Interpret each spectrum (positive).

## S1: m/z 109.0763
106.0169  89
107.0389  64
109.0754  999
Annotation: Ion formula probably C6H9N2+. This scan alone may not settle the call. Elutes at 556 s.

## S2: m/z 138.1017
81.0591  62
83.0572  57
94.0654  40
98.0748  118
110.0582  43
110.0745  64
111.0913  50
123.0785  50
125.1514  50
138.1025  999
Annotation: Ion formula probably C7H12N3+. This scan alone may not settle the call. Elutes at 565 s.

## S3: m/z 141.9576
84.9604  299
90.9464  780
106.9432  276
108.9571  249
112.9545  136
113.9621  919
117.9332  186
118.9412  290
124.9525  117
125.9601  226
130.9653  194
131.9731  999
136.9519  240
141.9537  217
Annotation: Reads as inorganic or metal-containing ion. Elutes at 609 s.

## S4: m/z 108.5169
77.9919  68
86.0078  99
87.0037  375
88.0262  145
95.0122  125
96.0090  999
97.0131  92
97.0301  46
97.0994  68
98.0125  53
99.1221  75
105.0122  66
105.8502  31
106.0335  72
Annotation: No confident match or formula. Elutes at 748 s.

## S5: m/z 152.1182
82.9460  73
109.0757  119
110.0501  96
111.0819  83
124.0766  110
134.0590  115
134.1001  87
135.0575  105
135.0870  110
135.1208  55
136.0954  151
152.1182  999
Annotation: Ion formula probably C8H14N3+. This ion alone may not settle the call. Elutes at 582 s.

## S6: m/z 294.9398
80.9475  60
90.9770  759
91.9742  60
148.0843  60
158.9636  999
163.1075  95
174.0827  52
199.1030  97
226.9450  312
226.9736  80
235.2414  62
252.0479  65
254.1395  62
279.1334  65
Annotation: Reads as salt cluster ion (C4O4F6Na3+). Elutes at 599 s.

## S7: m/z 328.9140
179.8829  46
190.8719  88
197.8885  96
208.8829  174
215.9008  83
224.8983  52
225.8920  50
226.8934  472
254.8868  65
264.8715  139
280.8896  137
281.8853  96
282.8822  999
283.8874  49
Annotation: Reads as inorganic or metal-containing ion. Elutes at 619 s.

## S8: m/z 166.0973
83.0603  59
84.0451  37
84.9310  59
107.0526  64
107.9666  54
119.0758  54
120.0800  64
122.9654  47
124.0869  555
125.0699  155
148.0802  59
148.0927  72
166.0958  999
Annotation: C8H12N3O+; most likely C8H11N3O as [M+H]+. No structure assigned. Elutes at 418 s.
Assigned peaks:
83.0603 = C4H7N2+ loss of C4H5NO
84.0451 = C4H6NO+ loss of C4H6N2
124.0869 = C6H10N3+ loss of C2H2O
125.0699 = C6H9N2O+ loss of C2H3N
166.0958 = precursor

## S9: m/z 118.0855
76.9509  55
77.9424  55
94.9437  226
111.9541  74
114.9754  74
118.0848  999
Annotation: Ion formula probably C5H12NO2+. Elutes at 435 s.

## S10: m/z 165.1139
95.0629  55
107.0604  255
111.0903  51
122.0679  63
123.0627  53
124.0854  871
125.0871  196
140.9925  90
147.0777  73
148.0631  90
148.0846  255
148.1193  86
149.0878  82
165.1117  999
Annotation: The ion is C8H13N4+. This scan alone may not settle the call. Elutes at 601 s.
Assigned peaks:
107.0604 = C6H7N2+ loss of C2H6N2
111.0903 = C6H11N2+ loss of C2H2N2
124.0854 = C6H10N3+ loss of C2H3N
165.1117 = precursor

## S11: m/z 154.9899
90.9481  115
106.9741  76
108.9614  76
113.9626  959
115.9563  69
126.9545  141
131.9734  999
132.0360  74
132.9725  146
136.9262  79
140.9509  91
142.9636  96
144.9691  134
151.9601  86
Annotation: Reads as inorganic or metal-containing ion. This scan alone may not settle the call. Elutes at 620 s.

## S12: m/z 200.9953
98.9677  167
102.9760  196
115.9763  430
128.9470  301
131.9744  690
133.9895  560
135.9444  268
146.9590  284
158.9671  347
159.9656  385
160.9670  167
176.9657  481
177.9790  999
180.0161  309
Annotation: Reads as inorganic or metal-containing ion. This scan alone may not settle the call. Elutes at 761 s.

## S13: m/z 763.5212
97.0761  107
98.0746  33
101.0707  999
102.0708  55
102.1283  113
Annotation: Low-mass fragments fit 102.1283 C6H16N+, 101.0707 C4H9N2O+, 97.0761 C5H9N2+. Elutes at 595 s.

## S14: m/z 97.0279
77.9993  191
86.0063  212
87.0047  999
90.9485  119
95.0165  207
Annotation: Ion formula probably C5H5O2+. This scan alone may not settle the call. Some main peaks are unassigned, so the spectrum may be mixed. Elutes at 659 s.

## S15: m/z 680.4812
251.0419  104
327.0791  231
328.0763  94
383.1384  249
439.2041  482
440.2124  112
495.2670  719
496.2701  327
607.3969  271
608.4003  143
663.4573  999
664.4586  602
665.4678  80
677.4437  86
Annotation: Tentatively Tris(2,4-di-tert-butylphenyl)phosphate, CC(C)(C)c1ccc(OP(=O)(Oc2ccc(C(C)(C)C)cc2C(C)(C)C)Oc2ccc(C(C)(C)C)cc2C(C)(C)C)c(C(C)(C)C)c1 (C42H63O4P, [M+NH4]+). Elutes at 594 s.
Structure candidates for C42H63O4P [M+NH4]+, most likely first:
63% Tris(2,4-di-tert-butylphenyl)phosphate, CC(C)(C)c1ccc(OP(=O)(Oc2ccc(C(C)(C)C)cc2C(C)(C)C)Oc2ccc(C(C)(C)C)cc2C(C)(C)C)c(C(C)(C)C)c1
37% something else
Assigned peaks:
383.1384 = C22H24O4P+
439.2041 = C26H32O4P+
495.2670 = C30H40O4P+
663.4573 = C42H64O4P+ loss of NH3

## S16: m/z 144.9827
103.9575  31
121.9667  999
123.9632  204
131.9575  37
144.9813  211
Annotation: Reads as inorganic or metal-containing ion. Elutes at 540 s.

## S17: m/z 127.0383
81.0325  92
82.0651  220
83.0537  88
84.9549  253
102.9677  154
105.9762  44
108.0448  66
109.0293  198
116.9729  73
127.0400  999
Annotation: Ion formula probably C6H7O3+. Elutes at 645 s.

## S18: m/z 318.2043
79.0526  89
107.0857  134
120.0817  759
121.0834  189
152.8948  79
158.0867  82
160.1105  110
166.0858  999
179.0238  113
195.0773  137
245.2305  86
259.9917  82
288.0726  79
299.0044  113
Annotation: Ion formula probably C19H28NO3+. Elutes at 252 s.
Assigned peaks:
79.0526 = C6H7+
107.0857 = C8H11+
120.0817 = C8H10N+
160.1105 = C11H14N+
166.0858 = C9H12NO2+

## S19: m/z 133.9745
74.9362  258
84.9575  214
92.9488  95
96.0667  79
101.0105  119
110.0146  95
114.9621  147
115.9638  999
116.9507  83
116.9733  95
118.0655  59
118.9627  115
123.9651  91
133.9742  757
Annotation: Reads as inorganic or metal-containing ion. Elutes at 603 s.

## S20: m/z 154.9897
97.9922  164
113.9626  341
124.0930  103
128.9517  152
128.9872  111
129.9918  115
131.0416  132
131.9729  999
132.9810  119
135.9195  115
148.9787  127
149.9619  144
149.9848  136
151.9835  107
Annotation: Reads as inorganic or metal-containing ion. This scan alone may not settle the call. Elutes at 771 s.

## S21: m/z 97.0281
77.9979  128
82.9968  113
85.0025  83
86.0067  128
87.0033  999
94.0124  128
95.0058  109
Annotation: Ion formula probably C5H5O2+. This scan alone may not settle the call. Some main peaks are unassigned, so the spectrum may be mixed. Elutes at 756 s.

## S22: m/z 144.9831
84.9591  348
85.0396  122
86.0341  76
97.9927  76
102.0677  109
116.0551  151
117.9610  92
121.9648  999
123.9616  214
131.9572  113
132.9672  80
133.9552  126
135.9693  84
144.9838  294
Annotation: Reads as inorganic or metal-containing ion. Elutes at 362 s.

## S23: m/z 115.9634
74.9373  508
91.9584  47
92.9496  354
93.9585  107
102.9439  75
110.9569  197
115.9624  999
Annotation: Reads as inorganic or metal-containing ion. This scan alone may not settle the call. Elutes at 398 s.

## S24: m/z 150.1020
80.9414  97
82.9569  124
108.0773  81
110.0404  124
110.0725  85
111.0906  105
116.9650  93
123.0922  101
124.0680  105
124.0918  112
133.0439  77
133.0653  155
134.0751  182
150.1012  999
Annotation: Ion formula probably C8H12N3+. This scan alone may not settle the call. Elutes at 580 s.

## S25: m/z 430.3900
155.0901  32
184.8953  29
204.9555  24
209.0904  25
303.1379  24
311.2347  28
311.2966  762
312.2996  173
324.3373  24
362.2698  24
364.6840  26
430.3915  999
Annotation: Ion formula probably C25H52NO4+. Elutes at 329 s.
Assigned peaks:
311.2966 = C20H39O2+
430.3915 = precursor

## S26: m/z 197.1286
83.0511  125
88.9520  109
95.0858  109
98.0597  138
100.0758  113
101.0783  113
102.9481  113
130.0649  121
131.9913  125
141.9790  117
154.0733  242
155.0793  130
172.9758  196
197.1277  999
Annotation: Ion formula probably C10H17N2O2+. Elutes at 659 s.

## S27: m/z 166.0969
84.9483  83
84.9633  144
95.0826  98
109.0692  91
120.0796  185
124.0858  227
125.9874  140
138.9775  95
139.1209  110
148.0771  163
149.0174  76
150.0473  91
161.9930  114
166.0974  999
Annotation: The ion is C8H12N3O+. This scan alone may not settle the call. Elutes at 322 s.

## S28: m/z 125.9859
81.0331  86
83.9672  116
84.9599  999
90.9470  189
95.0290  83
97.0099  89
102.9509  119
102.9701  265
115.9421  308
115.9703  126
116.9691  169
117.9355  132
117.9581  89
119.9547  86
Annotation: Reads as inorganic or metal-containing ion. Elutes at 619 s.

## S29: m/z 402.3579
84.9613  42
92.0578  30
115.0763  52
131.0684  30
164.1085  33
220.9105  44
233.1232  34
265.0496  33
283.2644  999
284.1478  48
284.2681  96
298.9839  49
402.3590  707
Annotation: Tentatively 2-hexadecanoyloxyethyl-bis(2-hydroxyethyl)-methylazanium, CCCCCCCCCCCCCCCC(=O)OCC[N+](C)(CCO)CCO or a related isomer (C23H48NO4, [M]+). This scan alone may not settle the call. Elutes at 292 s.
Structure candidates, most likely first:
64% 2-hexadecanoyloxyethyl-bis(2-hydroxyethyl)-methylazanium, CCCCCCCCCCCCCCCC(=O)OCC[N+](C)(CCO)CCO as [M]+
3% 2-[2-[2-(methylamino)ethoxy]ethoxy]ethyl hexadecanoate, CCCCCCCCCCCCCCCC(=O)OCCOCCOCCNC as [M+H]+
33% something else
Assigned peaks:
115.0763 = C6H11O2+
283.2644 = C18H35O2+
402.3590 = precursor

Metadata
Study organism: Escherichia coli
Mass spectrometer: maXis 4G
Study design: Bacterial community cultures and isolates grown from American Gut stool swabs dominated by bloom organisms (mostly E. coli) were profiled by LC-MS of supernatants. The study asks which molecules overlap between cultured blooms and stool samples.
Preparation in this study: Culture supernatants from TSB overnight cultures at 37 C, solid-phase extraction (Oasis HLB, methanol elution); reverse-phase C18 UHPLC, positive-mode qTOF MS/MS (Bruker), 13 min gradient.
Extract: solid-phase extraction, methanol eluate
Medium: tryptic soy broth
Material: culture supernatant
Dataset: AMG Bloom Attack
